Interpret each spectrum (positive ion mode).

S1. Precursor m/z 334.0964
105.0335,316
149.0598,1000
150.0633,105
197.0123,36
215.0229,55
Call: Not annotated. It comes off at 6.0 min.

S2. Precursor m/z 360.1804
105.0335,273 (C7H5O+)
149.0600,1000 (C9H9O2+)
150.0634,102
Call: Ion formula probably C20H26NO5+. It comes off at 6.0 min.

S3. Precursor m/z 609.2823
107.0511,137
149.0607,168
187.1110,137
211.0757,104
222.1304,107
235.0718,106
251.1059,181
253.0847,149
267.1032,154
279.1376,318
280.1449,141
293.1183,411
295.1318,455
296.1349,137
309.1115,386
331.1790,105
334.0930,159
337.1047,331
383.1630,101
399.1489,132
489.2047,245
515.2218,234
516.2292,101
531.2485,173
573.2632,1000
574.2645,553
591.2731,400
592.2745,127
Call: Tentative formulas, best first: C31H46O10P+ 0.46; C33H41N2O9+ 0.18; C36H42NaO7+ 0.13. Precursor loses H2O to 591.2731, 2 H2O to 573.2632. It comes off at 6.3 min.

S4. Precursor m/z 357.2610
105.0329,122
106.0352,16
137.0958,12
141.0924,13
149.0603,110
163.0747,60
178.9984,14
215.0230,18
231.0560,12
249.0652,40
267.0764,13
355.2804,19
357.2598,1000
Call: Tentative formulas, best first: C20H37O5+ 0.27. It comes off at 6.3 min.

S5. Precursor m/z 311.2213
95.0488,39
105.0333,403 (C7H5O+)
149.0594,1000 (C9H9O2+)
215.0235,32
293.2107,340 (C18H29O3+ (H2O lost))
294.2162,55
Call: C18H31O4+; most likely C18H30O4 as [M+H]+. No structure assigned. It comes off at 6.3 min.

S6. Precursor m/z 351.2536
81.0713,466 (C6H9+)
89.0590,556
91.0548,328 (C7H7+)
93.0692,312 (C7H9+)
95.0876,323 (C7H11+)
105.0339,1000 (C7H5O+)
107.0841,286 (C8H11+)
109.1002,474 (C8H13+)
119.0480,326 (C8H7O+)
121.1002,230 (C9H13+)
125.0950,354 (C8H13O+)
133.0877,511
145.1005,241 (C11H13+)
149.0586,542 (C9H9O2+)
149.1332,312 (C11H17+)
150.9852,236
151.1114,487 (C10H15O+)
163.0744,238 (C10H11O2+)
163.1131,225 (C11H15O+)
179.1382,230
185.1313,238 (C14H17+)
195.1228,389
197.0084,281
215.0251,365
261.2229,318 (C18H29O+ (C3H6O3 lost))
267.0593,265
277.2168,471 (C18H29O2+ (C3H6O2 lost))
349.2019,270
Call: Ion formula probably C21H35O4+. It comes off at 6.3 min.
Chance of each structure for C21H34O4 [M+H]+: Tetrahydrocorticosterone, CC12CC(O)C3C(CCC4CC(O)CCC43C)C1CCC2C(=O)CO 0.07; Pregnanetriolone, CC(O)C1(O)CCC2C3CCC4CC(O)CCC4(C)C3C(=O)CC21C 0.04; other 0.89

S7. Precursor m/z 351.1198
81.0675,22
85.1006,27
89.0597,65
91.0532,38 (C7H7+)
93.0704,42 (C7H9+)
105.0331,111 (C7H5O+)
105.0690,57 (C8H9+)
107.0849,46 (C8H11+)
119.0503,102 (C8H7O+)
120.0558,21
121.0997,28 (C9H13+)
133.0848,38
133.0988,44
149.0606,111 (C9H9O2+)
150.9833,39
151.1100,30
160.9898,24
163.0761,45 (C10H11O2+)
165.1288,34
168.9944,21
195.0081,53
195.1227,32
197.0126,25
215.0250,34
238.9989,36
283.0317,35
349.2328,30
351.1198,1000 (precursor)
Call: Ion formula probably C21H19O5+. A better scan would help confirm this. It comes off at 6.4 min.

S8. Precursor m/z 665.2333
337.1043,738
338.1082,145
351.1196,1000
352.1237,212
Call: Tentative formulas, best first: C28H41O18+ 0.11. It comes off at 6.4 min.

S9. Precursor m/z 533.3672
105.0332,88 (C7H5O+)
149.0598,995 (C9H9O2+)
150.0635,84
193.0857,110
351.1416,31
531.3631,121
533.3680,1000
Call: Ion formula probably C26H54NaO9+. Another ion of the same compound would help confirm this. It comes off at 6.4 min.

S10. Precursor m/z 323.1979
109.0048,102 (C2H6O3P+)
136.9997,1000 (C3H6O4P+)
138.0035,36
155.0108,120 (C3H8O5P+)
211.0719,41 (C7H16O5P+)
Call: Likely butyl 3-dibutoxyphosphorylpropanoate, CCCCOC(=O)CCP(=O)(OCCCC)OCCCC (C15H31O5P, [M+H]+). Likely class: Organic phosphonic acids and derivatives. It comes off at 6.5 min.
Chance of each structure for C15H31O5P [M+H]+: butyl 3-dibutoxyphosphorylpropanoate, CCCCOC(=O)CCP(=O)(OCCCC)OCCCC 0.72; other 0.28

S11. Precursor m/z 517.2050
105.0333,105 (C7H5O+)
113.0590,32
149.0596,1000 (C9H9O2+)
150.0630,100
193.0855,51 (C11H13O3+)
Call: Ion formula probably C27H33O10+. Another ion of the same compound would help confirm this. It comes off at 6.5 min.

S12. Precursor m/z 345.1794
95.0484,38
105.0334,1000 (C7H5O+)
106.0376,42
149.0595,41
163.0757,771 (C10H11O2+)
164.0789,109
215.0427,51 (C7H13NaO4P+)
233.0525,121
289.1172,520 (C11H23NaO5P+ (C4H8 lost))
290.1196,36
345.1798,820 (precursor)
Call: C15H31NaO5P+; most likely C15H31O5P as [M+Na]+. No structure assigned. Likely class: Organic phosphonic acids and derivatives. A better scan would help confirm this. It comes off at 6.5 min.
Chance of each structure for C15H31O5P [M+Na]+: butyl 3-dibutoxyphosphorylpropanoate, CCCCOC(=O)CCP(=O)(OCCCC)OCCCC 0.33; butyl 2-dibutoxyphosphorylpropanoate, CCCCOC(=O)C(C)P(=O)(OCCCC)OCCCC 0.05; other 0.62

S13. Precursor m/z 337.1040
81.0699,32 (C6H9+)
95.0496,25 (C6H7O+)
95.0888,15
105.0326,190
128.9845,33
135.1168,32 (C10H15+)
149.0597,31 (C9H9O2+)
150.0623,18
151.0707,15
163.0755,41 (C10H11O2+)
179.0029,32
197.0112,54
210.0279,17
215.0223,53
229.0666,16 (C17H9O+)
253.0140,15
254.0192,17
317.1765,26
335.1489,16
335.1883,149
337.1043,1000 (precursor)
Call: Likely Diethylene glycol dibenzoate, O=C(OCCOCCOC(=O)c1ccccc1)c1ccccc1 (C18H18O5, [M+Na]+). A better scan would help confirm this. It comes off at 6.6 min.
Chance of each structure for C18H18O5 [M+Na]+: Diethylene glycol dibenzoate, O=C(OCCOCCOC(=O)c1ccccc1)c1ccccc1 0.71; other 0.29

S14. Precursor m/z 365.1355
95.0490,14 (C6H7O+)
105.0333,249 (C7H5O+)
106.0367,40
163.0753,62 (C10H11O2+)
164.0781,17
179.0024,13
197.0110,34
215.0233,60
216.0280,9
365.1354,1000 (precursor)
Call: Tentatively Di(propylene glycol) dibenzoate, CC(COCC(C)OC(=O)c1ccccc1)OC(=O)c1ccccc1 (C20H22O5, [M+Na]+). Likely class: Benzene and substituted derivatives. It comes off at 6.6 min.
Chance of each structure for C20H22O5 [M+Na]+: Di(propylene glycol) dibenzoate, CC(COCC(C)OC(=O)c1ccccc1)OC(=O)c1ccccc1 0.55; 2-(2-benzoyloxypropoxy)propyl benzoate, CC(COC(=O)c1ccccc1)OCC(C)OC(=O)c1ccccc1 0.16; 2-(1-benzoyloxypropan-2-yloxy)propyl benzoate, CC(COC(=O)c1ccccc1)OC(C)COC(=O)c1ccccc1 0.07; other 0.22

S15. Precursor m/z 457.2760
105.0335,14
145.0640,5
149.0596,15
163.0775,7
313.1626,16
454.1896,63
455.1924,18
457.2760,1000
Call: The ion is C22H42NaO8+. It comes off at 6.7 min.

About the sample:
Organism listed for the study: Homo sapiens
MS platform: maXis
Preparation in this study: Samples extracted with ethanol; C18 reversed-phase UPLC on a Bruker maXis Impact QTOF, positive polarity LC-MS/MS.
Run details: method: C18 RP-UPLC maXis Impact positive mode
